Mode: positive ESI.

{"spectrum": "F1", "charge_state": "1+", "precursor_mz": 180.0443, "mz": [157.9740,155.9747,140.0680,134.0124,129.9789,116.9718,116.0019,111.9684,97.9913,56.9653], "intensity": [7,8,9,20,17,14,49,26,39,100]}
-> Reads as calcium adduct ion (CaC6H10N3O+). Elutes at 4.7 min.

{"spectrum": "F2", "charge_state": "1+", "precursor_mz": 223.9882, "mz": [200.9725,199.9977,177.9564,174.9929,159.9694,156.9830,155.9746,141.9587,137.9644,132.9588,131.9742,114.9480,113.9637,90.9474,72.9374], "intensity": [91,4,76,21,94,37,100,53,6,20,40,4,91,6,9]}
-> Likely inorganic or metal-containing ion. Elutes at 4.7 min.

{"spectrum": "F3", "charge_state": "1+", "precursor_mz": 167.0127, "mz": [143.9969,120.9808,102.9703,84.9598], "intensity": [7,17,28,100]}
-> Likely inorganic or metal-containing ion. Elutes at 4.7 min.

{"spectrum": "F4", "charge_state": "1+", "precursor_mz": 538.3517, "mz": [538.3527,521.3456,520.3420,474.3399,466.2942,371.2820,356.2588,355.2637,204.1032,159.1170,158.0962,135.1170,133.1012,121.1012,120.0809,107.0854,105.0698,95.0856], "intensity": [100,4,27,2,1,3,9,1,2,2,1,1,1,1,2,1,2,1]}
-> Losses from the precursor: H2O to 520.3420. Candidate ion formulas, none certain: C33H48NO5+, score 0.68; C26H53NO8P+, score 0.28. Under C33H48NO5+: peaks explained: 520.3420 C33H46NO4+, 466.2942 C29H40NO4+, 356.2588 C23H34NO2+, 355.2637 C24H35O2+, 204.1032 C12H14NO2+, 159.1170 C12H15+, 158.0962 C11H12N+, 135.1170 C10H15+, 133.1012 C10H13+, 121.1012 C9H13+, 120.0809 C8H10N+, 107.0854 C8H11+, 105.0698 C8H9+, 95.0856 C7H11+. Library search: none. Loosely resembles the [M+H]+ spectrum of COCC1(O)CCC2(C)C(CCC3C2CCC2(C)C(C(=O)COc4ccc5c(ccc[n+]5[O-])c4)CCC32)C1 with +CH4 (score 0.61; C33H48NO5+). Elutes at 4.7 min.

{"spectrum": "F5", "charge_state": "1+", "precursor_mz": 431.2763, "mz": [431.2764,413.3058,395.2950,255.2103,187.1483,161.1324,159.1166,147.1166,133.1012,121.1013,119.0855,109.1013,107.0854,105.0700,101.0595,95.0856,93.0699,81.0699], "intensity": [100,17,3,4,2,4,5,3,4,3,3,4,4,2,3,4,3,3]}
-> Ion C24H40NaO5+, likely [M+Na]+ of C24H40O5; structure open. Class: Steroids and steroid derivatives. Elutes at 4.7 min.
Annotated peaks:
- 431.2764: C24H40NaO5+ precursor
- 255.2103: C19H27+ (loss of C5H13NaO5)
- 187.1483: C14H19+
- 161.1324: C12H17+
- 159.1166: C12H15+
- 147.1166: C11H15+
- 133.1012: C10H13+
- 121.1013: C9H13+
- 119.0855: C9H11+
- 109.1013: C8H13+
- 107.0854: C8H11+
- 105.0700: C8H9+
- 101.0595: C5H9O2+
- 95.0856: C7H11+
- 93.0699: C7H9+
- 81.0699: C6H9+
Candidates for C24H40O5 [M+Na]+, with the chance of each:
- cholic acid, CC(CCC(=O)O)C1CCC2C3C(O)CC4CC(O)CCC4(C)C3CC(O)C12C 23%
- CC(C(=O)OCCO)C1CCC2C3C(O)CC4CC(O)CCC4(C)C3CCC12C 5%
- 3alpha,11beta,12beta-Trihydroxy-5beta-cholan-24-oic Acid, CC(CCC(=O)O)C1CCC2C3CCC4CC(O)CCC4(C)C3C(O)C(O)C12C 4%
- 6a,12a-Dihydroxylithocholic acid, CC(CCC(=O)O)C1CCC2C3CC(O)C4CC(O)CCC4(C)C3CC(O)C12C 4%
- 1,3,12-Trihydroxycholan-24-oic acid, CC(CCC(=O)O)C1CCC2C3CCC4CC(O)CC(O)C4(C)C3CC(O)C12C 3%
- not listed 61%

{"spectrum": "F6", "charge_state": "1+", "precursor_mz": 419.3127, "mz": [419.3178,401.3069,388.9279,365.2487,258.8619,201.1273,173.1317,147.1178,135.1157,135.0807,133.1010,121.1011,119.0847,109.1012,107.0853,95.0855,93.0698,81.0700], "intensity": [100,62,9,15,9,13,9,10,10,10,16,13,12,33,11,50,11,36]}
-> Best ion formula, uncertain: C26H43O4+. This scan alone may not settle the call. Elutes at 4.7 min.
Annotated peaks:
- 419.3178: C26H43O4+ precursor
- 401.3069: C26H41O3+ (loss of H2O)
- 201.1273: C14H17O+
- 173.1317: C13H17+
- 147.1178: C11H15+
- 135.0807: C9H11O+
- 133.1010: C10H13+
- 121.1011: C9H13+
- 119.0847: C9H11+
- 109.1012: C8H13+
- 107.0853: C8H11+
- 95.0855: C7H11+
- 93.0698: C7H9+
- 81.0700: C6H9+

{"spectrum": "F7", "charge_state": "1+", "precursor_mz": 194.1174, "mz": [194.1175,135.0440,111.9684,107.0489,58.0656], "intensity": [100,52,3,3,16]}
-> [M]+ of C11H16NO2; best candidate, uncertain: (4-carboxyphenyl)methyl-trimethylazanium, C[N+](C)(C)Cc1ccc(C(=O)O)cc1. Elutes at 4.7 min.
Annotated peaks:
- 194.1175: C11H16NO2+ precursor
- 135.0440: C8H7O2+ (loss of C3H9N)
- 107.0489: C7H7O+ (loss of C4H9NO)
- 58.0656: C3H8N+ (loss of C8H8O2)
Candidates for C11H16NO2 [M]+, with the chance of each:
- (4-carboxyphenyl)methyl-trimethylazanium, C[N+](C)(C)Cc1ccc(C(=O)O)cc1 58%
- (3-carboxyphenyl)methyl-trimethylazanium, C[N+](C)(C)Cc1cccc(C(=O)O)c1 6%
- not listed 36%

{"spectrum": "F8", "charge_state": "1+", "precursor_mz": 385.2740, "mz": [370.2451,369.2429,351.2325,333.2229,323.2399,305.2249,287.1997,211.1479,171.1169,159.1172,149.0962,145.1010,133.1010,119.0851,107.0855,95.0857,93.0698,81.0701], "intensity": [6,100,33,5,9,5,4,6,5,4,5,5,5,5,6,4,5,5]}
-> Best ion formula, uncertain: C25H37O3+. Elutes at 4.8 min.
Annotated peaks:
- 369.2429: C24H33O3+ (loss of CH4)
- 351.2325: C24H31O2+ (loss of CH6O)
- 333.2229: C24H29O+ (loss of CH8O2)
- 305.2249: C23H29+ (loss of C2H8O3)
- 287.1997: C19H27O2+ (loss of C6H10O)
- 211.1479: C16H19+ (loss of C9H18O3)
- 171.1169: C13H15+
- 159.1172: C12H15+
- 149.0962: C10H13O+
- 145.1010: C11H13+
- 133.1010: C10H13+
- 119.0851: C9H11+
- 107.0855: C8H11+
- 95.0857: C7H11+
- 93.0698: C7H9+
- 81.0701: C6H9+

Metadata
Organism or sample type: Rattus norvegicus
Mass spectrometer: maXis
Study design: Fecal metabolomics of male F344 rats fed a control diet or a prebiotic Test diet, sampled at postnatal days 70 and 91. Some rats were exposed to inescapable tail shock stress before the second sampling. The study asks whether diet and stress change the fecal metabolome.
Sample: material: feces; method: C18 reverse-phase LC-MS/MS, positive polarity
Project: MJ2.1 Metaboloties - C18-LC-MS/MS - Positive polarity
Tags: MJ2.1 metabolites
Accession: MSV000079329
